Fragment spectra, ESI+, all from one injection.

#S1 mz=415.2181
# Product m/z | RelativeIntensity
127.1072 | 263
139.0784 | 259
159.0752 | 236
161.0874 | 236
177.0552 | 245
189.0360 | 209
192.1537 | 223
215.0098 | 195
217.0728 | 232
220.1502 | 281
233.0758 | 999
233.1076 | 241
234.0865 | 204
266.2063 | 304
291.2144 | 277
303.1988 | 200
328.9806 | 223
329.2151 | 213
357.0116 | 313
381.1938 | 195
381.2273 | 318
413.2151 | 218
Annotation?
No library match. No formula scored well. Losses from the precursor: H2S to 381.2273, C3H2O3 to 329.2151. RT 3.4 min.

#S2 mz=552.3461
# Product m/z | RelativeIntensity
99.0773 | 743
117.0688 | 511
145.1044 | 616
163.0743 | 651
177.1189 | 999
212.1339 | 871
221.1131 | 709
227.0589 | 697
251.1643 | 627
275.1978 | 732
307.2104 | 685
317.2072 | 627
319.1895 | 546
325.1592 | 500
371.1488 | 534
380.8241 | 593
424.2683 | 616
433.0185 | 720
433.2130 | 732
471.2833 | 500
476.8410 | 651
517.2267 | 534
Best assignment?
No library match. No formula scored well. RT 5.5 min.

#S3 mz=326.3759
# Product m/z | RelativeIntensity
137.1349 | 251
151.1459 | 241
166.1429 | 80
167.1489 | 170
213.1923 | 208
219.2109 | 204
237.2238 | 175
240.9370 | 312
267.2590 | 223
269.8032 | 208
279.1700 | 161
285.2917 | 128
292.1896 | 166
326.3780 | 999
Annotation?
Best ion formula, uncertain: C22H48N+. This scan alone may not settle the call. Much of the strong signal is not assigned to this ion. RT 6.9 min.

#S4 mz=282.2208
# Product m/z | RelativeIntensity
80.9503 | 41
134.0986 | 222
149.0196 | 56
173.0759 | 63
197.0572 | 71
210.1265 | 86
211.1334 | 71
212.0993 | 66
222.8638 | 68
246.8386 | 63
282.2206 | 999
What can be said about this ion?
Best ion formula, uncertain: C20H28N+. RT 7.8 min.

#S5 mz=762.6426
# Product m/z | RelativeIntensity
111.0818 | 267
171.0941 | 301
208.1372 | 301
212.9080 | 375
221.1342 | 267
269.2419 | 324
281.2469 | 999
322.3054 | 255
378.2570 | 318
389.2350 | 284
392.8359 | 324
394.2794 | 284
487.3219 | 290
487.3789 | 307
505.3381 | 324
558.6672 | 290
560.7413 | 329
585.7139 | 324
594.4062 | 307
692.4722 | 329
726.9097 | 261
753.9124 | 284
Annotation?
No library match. No formula scored well. Small ions: 111.0818 C7H11O+. RT 8.5 min.

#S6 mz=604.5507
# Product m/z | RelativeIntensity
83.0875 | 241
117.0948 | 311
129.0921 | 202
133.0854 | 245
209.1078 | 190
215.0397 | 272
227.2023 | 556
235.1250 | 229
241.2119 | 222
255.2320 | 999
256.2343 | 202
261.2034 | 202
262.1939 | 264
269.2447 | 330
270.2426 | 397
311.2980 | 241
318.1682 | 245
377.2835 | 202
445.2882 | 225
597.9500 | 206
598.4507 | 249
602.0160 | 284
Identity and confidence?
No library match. Candidate ion formulas, none certain: C35H74NO6+, score 0.20. Small ions: 129.0921 C7H13O2+. RT 9.1 min.

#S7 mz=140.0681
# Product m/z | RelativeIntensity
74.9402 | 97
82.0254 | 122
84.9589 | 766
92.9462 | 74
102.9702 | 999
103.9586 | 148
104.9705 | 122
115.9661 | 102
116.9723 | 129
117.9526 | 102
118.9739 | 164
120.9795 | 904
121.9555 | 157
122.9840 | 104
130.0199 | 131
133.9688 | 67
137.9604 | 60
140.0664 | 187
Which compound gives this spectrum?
Best ion formula, uncertain: C5H11NNaO2+. This ion alone may not settle the call. Much of the strong signal is not assigned to this ion. RT 10.0 min.

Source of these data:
Organism: Homo sapiens
MS platform: maXis
Material: skin swab, Foot
Method: C18 positive ESI, maXis Q-TOF
Clinical group: healthy
Time: week 0.5
Treatment: personal products before study
Data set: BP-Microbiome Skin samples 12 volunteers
